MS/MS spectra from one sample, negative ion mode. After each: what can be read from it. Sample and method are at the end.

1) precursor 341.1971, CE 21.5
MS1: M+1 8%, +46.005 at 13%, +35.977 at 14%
71.0488 4
83.0487 4
101.0592 6
111.0437 5
112.9846 5
113.0232 6
129.0545 5
134.0460 49
151.0753 13
169.0860 6 C9H13O3-
171.1016 17 C9H15O3-
185.1173 4 C10H17O3-
193.1225 5 C12H17O2-
201.1130 5 C10H17O4-
209.1179 16 C12H17O3-
213.1123 4 C11H17O4-
227.1289 8 C12H19O4-
235.1337 9 C14H19O3-
235.1703 4 C15H23O2-
239.1282 18 C13H19O4-
253.1444 23 C14H21O4- (C4H8O2 lost)
265.1444 5 C15H21O4- (C3H8O2 lost)
287.1658 15 C18H23O3- (3 H2O lost)
295.1545 4 C16H23O5- (C2H6O lost)
296.0827 8
305.1757 23 C18H25O4- (2 H2O lost)
323.1861 19 C18H27O5- (H2O lost)
341.1967 100 C18H29O6- precursor
Assignment: The ion is C18H29O6-. RT 1.0 min.

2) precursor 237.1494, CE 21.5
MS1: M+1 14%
57.0331 1
59.0488 1
69.0450 10
177.0913 9 C11H13O2- (C3H8O lost)
179.1070 8 C11H15O2- (C3H6O lost)
180.0781 2 C10H12O3-•
195.1022 4 C11H15O3- (C3H6 lost)
199.8507 1
209.1545 3 C13H21O2- (CO lost)
237.1494 100 C14H21O3- precursor
Assignment: C14H21O3-; most likely C14H22O3 as [M-H]-. No structure assigned. RT 1.5 min.

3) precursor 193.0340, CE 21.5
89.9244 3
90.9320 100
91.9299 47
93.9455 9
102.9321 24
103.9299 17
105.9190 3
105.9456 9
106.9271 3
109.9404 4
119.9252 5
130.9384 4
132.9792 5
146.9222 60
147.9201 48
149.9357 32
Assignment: Reads as inorganic or metal-containing ion. The spectrum may be mixed. RT 4.8 min.

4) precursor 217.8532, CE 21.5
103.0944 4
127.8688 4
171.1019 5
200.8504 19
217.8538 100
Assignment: Reads as inorganic or metal-containing ion. RT 1.4 min.

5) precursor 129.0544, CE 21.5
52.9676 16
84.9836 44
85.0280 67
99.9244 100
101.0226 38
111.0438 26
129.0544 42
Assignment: Losses from the precursor: C2H4 to 101.0226. Formula: undetermined. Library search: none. The spectrum may be mixed. RT 4.4 min.

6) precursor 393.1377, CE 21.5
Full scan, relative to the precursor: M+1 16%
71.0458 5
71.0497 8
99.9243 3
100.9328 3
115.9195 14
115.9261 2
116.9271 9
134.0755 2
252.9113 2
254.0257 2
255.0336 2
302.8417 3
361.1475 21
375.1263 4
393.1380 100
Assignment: Losses from the precursor: H2O to 375.1263. Formula: undetermined. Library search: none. RT 4.1 min.

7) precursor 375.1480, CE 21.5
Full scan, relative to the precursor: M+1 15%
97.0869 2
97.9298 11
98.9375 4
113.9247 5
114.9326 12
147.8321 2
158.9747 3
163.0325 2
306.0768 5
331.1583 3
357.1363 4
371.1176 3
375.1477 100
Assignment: Losses from the precursor: H2O to 357.1363, CO2 to 331.1583. Formula: undetermined. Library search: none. RT 4.3 min.

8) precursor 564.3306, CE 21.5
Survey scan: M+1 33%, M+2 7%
56.0356 6
224.0687 3
279.2329 38 C18H31O2-
504.3096 100 C25H47NO7P- (C2H4O2 lost)
Assignment: C27H51NO9P-; most likely C26H50NO7P as [M+HCOO]-. No structure assigned. RT 2.5 min.

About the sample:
Organism or sample type: Solanum lycopersicum
Acquired on: Thermo Q Exactive Plus Orbitrap
Material: roots
Strain: Moneymaker
Treatment: hypoxia (48 h waterlogging)
Extract: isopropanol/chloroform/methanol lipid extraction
Method: C30 reversed phase, negative mode
Run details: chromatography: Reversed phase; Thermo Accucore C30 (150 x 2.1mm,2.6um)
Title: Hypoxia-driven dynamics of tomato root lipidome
